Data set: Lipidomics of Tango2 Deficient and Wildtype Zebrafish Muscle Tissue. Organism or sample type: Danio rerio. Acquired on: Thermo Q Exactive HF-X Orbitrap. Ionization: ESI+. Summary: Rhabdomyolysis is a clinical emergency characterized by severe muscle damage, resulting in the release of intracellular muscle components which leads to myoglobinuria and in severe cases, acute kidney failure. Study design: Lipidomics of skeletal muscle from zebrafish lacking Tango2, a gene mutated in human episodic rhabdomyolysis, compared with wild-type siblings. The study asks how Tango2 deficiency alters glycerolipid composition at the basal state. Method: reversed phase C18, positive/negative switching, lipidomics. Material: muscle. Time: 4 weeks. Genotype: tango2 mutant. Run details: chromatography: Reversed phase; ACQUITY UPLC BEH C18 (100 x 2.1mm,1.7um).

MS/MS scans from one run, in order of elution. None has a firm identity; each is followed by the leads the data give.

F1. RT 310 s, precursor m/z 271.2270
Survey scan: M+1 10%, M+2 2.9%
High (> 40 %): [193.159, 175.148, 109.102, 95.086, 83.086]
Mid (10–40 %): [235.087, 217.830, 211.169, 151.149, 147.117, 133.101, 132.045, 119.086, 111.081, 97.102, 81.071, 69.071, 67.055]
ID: Likely formula C16H30O3 ([M+H]+, ion C16H31O3+).
Peaks:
  67.055 = C5H7+
  69.071 = C5H9+
  81.071 = C6H9+ loss of C10H22O3
  83.086 = C6H11+ loss of C10H20O3
  95.086 = C7H11+ loss of C9H20O3
  97.102 = C7H13+ loss of C9H18O3
  109.102 = C8H13+ loss of C8H18O3
  111.081 = C7H11O+ loss of C9H20O2
  119.086 = C9H11+ loss of C7H20O3
  133.101 = C10H13+ loss of C6H18O3
  147.117 = C11H15+ loss of C5H16O3
  151.149 = C11H19+ loss of C5H12O3
  175.148 = C13H19+ loss of C3H12O3
  193.159 = C13H21O+ loss of C3H10O2

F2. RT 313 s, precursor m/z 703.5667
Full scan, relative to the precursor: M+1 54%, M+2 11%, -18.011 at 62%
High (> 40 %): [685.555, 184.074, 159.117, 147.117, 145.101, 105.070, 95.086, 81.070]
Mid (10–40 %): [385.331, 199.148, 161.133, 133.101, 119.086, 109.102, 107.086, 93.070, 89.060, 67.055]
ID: Fragments with one fitting formula: 161.133 C12H17+, 159.117 C12H15+, 147.117 C11H15+, 145.101 C11H13+, 133.101 C10H13+, 119.086 C9H11+, 109.102 C8H13+, 107.086 C8H11+, 105.070 C8H9+, 95.086 C7H11+, 93.070 C7H9+, 89.060 C4H9O2+, 81.070 C6H9+, 67.055 C5H7+. Commonly read as 89.060 (polyethylene glycol unit), though other structures fit.

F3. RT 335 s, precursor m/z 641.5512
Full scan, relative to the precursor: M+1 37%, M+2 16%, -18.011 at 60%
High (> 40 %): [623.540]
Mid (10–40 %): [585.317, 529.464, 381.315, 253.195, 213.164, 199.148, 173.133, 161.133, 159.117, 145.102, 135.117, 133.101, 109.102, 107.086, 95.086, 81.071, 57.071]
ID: Best ion formula, uncertain: C42H73O4+.
Peaks:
  57.071 = C4H9+
  81.071 = C6H9+
  95.086 = C7H11+
  107.086 = C8H11+
  109.102 = C8H13+
  133.101 = C10H13+
  135.117 = C10H15+
  145.102 = C11H13+
  159.117 = C12H15+
  161.133 = C12H17+
  173.133 = C13H17+
  199.148 = C15H19+
  213.164 = C16H21+
  529.464 = C35H61O3+ loss of C7H12O

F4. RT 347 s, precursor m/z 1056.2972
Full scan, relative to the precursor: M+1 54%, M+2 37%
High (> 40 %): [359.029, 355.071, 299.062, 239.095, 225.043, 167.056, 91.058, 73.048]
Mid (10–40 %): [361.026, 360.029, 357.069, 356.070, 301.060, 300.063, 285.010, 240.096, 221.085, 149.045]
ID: Fragments with one fitting formula: 149.045 C5H9O5+.

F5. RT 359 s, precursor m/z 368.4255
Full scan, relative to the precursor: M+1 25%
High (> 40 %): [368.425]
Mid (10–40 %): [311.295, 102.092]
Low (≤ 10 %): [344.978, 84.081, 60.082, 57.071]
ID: Best ion formula, uncertain: C25H54N+. This scan alone may not settle the call.

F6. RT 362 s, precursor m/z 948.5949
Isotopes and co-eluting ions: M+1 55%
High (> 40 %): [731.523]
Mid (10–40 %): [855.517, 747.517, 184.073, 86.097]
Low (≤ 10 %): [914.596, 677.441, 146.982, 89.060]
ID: Fragments with one fitting formula: 89.060 C4H9O2+, 86.097 C5H12N+.

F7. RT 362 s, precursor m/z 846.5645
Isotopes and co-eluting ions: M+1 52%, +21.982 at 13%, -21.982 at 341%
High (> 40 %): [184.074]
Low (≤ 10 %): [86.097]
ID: Best ion formula, uncertain: C46H82NNaO9P+. This ion alone may not settle the call.
Peaks:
  86.097 = C5H12N+

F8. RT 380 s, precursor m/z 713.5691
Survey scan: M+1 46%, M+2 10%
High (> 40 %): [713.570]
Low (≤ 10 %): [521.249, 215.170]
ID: Best ion formula, uncertain: C43H78NaO6+. This ion alone may not settle the call.
